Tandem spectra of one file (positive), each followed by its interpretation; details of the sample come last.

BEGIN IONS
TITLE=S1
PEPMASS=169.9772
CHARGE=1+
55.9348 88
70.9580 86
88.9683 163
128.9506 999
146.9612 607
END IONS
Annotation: Likely inorganic or metal-containing ion. Confidence 0.80. RT = 5.7 min

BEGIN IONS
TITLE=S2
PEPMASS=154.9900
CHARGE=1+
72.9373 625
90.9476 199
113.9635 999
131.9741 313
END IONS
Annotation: Likely inorganic or metal-containing ion. Confidence 0.80. RT = 5.7 min

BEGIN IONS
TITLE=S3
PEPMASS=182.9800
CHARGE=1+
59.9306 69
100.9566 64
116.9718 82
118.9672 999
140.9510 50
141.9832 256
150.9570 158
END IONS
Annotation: Likely inorganic or metal-containing ion. Confidence 0.80. RT = 5.8 min

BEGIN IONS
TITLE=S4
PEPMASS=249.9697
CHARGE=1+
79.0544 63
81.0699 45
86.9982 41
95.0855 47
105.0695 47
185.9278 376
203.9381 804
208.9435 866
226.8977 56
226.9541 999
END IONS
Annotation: Likely inorganic or metal-containing ion. Confidence 0.80. RT = 5.8 min

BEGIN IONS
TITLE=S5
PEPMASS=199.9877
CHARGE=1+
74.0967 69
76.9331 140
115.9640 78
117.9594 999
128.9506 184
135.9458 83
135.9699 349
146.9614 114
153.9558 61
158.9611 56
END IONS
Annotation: Likely inorganic or metal-containing ion. Confidence 0.80. RT = 5.8 min

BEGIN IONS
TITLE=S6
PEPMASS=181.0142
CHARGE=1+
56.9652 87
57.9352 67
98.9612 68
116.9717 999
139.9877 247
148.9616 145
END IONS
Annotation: Likely inorganic or metal-containing ion. Confidence 0.80. RT = 5.8 min

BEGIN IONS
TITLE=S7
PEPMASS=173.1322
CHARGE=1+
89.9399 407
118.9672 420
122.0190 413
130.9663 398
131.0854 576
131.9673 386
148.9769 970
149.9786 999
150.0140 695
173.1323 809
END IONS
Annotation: Ion formula C13H17+; adduct and structure open. This scan alone may not settle the call. Much of the strong signal is not assigned to this ion. RT = 5.8 min

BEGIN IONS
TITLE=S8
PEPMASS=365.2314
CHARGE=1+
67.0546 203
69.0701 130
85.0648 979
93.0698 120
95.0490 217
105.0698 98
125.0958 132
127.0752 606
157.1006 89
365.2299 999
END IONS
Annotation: Best ion formula, uncertain: C21H33O5+. This scan alone may not settle the call. Confidence 0.83. RT = 5.8 min.
Annotated peaks: 365.2299: precursor | 157.1006: C12H13+ | 127.0752: C7H11O2+ | 125.0958: C8H13O+ | 105.0698: C8H9+ | 95.0490: C6H7O+ | 93.0698: C7H9+ | 85.0648: C5H9O+ | 69.0701: C5H9+ | 67.0546: C5H7+

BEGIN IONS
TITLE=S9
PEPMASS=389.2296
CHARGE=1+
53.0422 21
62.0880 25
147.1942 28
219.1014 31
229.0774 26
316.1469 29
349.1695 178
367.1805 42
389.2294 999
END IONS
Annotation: Ion formula C21H34NaO5+; adduct and structure open. This scan alone may not settle the call. RT = 5.8 min

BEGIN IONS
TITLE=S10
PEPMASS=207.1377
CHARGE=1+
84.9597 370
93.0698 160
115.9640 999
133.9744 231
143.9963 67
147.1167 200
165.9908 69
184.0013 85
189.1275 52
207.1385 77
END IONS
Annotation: Best ion formula, uncertain: C13H19O2+. Much of the strong signal is not assigned to this ion. RT = 5.9 min

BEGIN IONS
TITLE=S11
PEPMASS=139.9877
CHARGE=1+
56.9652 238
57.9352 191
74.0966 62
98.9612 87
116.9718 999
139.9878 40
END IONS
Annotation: Likely inorganic or metal-containing ion. Confidence 0.80. RT = 5.9 min

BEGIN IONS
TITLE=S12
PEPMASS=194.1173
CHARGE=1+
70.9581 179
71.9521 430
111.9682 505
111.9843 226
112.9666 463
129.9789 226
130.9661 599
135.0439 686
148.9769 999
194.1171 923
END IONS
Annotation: Ion formula C11H16NO2+; adduct and structure open. Much of the strong signal is not assigned to this ion. RT = 5.9 min

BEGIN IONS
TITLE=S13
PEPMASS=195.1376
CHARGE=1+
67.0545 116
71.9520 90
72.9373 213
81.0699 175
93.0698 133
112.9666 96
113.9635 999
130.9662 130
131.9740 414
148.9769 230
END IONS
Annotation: C12H19O2+; most likely C12H18O2 as [M+H]+. No structure assigned. Much of the strong signal is not assigned to this ion. RT = 6.0 min

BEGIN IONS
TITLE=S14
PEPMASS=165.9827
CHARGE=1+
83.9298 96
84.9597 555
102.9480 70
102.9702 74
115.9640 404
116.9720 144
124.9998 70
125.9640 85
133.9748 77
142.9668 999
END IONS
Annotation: Likely inorganic or metal-containing ion. Confidence 0.80. RT = 6.1 min

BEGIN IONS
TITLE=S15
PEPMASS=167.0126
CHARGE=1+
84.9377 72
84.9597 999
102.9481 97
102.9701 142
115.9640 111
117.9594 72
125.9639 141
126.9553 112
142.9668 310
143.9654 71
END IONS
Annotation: Likely inorganic or metal-containing ion. Confidence 0.80. RT = 6.1 min

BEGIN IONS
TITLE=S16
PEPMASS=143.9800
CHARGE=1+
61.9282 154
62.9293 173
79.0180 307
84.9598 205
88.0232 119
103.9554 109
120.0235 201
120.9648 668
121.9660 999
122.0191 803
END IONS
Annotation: Likely inorganic or metal-containing ion. Confidence 0.80. RT = 6.1 min

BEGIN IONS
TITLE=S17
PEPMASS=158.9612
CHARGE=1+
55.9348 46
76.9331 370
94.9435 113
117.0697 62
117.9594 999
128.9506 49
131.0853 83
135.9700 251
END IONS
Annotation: Likely inorganic or metal-containing ion. Confidence 0.80. RT = 6.1 min

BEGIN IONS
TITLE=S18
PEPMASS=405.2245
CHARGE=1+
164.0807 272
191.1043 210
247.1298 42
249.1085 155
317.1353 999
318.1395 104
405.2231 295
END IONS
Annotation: Best ion formula, uncertain: C21H34NaO6+. Confidence 0.69. RT = 6.2 min.
Annotated peaks: 405.2231: precursor | 317.1353: C16H22NaO5+ | 247.1298: C13H20NaO3+ | 191.1043: C10H16NaO2+

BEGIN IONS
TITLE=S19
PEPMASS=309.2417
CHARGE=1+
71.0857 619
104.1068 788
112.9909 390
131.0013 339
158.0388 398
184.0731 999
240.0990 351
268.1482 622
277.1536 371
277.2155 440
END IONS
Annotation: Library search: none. Formula: undetermined. Losses from the precursor: CH4O to 277.2155. Small ions: 104.1068 C5H14NO+, 71.0857 C5H11+. RT = 6.2 min

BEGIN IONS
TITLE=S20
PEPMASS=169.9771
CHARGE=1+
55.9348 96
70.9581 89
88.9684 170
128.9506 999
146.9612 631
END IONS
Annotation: Likely inorganic or metal-containing ion. Confidence 0.80. RT = 6.3 min

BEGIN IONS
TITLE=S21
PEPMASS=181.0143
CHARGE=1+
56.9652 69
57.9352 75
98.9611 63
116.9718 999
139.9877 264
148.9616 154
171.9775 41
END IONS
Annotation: Likely inorganic or metal-containing ion. Confidence 0.80. RT = 6.3 min

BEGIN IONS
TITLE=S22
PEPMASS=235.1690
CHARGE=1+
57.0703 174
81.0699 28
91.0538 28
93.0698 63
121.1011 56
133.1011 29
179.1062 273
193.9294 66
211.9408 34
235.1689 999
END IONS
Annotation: C15H23O2+; most likely C15H22O2 as [M+H]+. No structure assigned. This scan alone may not settle the call. Confidence 0.82. RT = 6.3 min.
Annotated peaks: 235.1689: precursor | 179.1062: C11H15O2+ | 133.1011: C10H13+ | 121.1011: C9H13+ | 93.0698: C7H9+ | 91.0538: C7H7+ | 81.0699: C6H9+ | 57.0703: C4H9+
Possible structures for C15H22O2 [M+H]+ (probability): 3,5-Ditert-butyl-4-hydroxybenzaldehyde, CC(C)(C)c1cc(C=O)cc(C(C)(C)C)c1O, p=0.40 | 3,5-Di-tert-butylsalicylaldehyde, CC(C)(C)c1cc(C=O)c(O)c(C(C)(C)C)c1, p=0.07 | 3,5-Di-tert-butylbenzoic acid, CC(C)(C)c1cc(C(=O)O)cc(C(C)(C)C)c1, p=0.05 | something else, p=0.48

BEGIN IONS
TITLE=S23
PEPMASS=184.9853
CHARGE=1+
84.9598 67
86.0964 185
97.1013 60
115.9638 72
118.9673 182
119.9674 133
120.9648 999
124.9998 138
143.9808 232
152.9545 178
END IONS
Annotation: Likely inorganic or metal-containing ion. This scan alone may not settle the call. Confidence 0.78. RT = 6.3 min

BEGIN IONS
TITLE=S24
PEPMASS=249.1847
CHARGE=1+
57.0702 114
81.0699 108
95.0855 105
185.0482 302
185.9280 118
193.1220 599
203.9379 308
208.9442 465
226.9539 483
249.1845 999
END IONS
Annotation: [M+H]+ of C16H24O2; best candidate, uncertain: 3',5'-Bis(tert-butyl)-4'-hydroxyacetophenone, CC(=O)c1cc(C(C)(C)C)c(O)c(C(C)(C)C)c1. RT = 6.3 min

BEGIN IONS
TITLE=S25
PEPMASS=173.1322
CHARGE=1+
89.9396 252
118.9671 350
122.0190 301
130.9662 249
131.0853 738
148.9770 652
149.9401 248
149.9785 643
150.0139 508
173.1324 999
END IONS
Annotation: Ion formula C13H17+; adduct and structure open. This scan alone may not settle the call. Much of the strong signal is not assigned to this ion. RT = 6.4 min

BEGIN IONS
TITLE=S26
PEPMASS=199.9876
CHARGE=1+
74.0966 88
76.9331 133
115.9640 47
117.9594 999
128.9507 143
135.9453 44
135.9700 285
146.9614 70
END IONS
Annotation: Likely inorganic or metal-containing ion. Confidence 0.80. RT = 6.4 min

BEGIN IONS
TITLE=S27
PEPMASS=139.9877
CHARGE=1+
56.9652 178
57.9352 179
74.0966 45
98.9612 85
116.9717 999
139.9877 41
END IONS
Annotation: Likely inorganic or metal-containing ion. Confidence 0.80. RT = 6.4 min

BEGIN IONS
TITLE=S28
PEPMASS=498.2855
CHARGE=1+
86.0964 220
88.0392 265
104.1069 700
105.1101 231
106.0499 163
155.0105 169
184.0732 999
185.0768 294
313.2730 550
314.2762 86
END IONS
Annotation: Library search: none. Formula: undetermined. Small ions: 106.0499 C3H8NO3+, 104.1069 C5H14NO+, 88.0392 C3H6NO2+, 86.0964 C5H12N+. RT = 6.4 min

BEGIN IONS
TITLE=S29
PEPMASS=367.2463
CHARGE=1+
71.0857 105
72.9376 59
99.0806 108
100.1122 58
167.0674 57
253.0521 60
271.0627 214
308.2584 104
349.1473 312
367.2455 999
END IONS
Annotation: Best ion formula, uncertain: C21H35O5+. This scan alone may not settle the call. RT = 6.4 min

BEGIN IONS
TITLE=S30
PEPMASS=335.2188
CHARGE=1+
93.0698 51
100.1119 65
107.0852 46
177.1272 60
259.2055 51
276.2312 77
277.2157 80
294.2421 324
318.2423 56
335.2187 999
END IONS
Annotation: Best ion formula, uncertain: C18H32NaO4+. RT = 6.4 min

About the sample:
Organism: Mus musculus
Mass spectrometer: Q Exactive
Preparation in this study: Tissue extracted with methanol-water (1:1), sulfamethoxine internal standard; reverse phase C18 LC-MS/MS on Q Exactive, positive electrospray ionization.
Extract: methanol-water (1:1)
Sex: female
Method: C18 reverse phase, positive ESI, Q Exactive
Data set: ABX 3D Mouse Plates 17-21
Keywords: Antibiotics, mouse models
Accession: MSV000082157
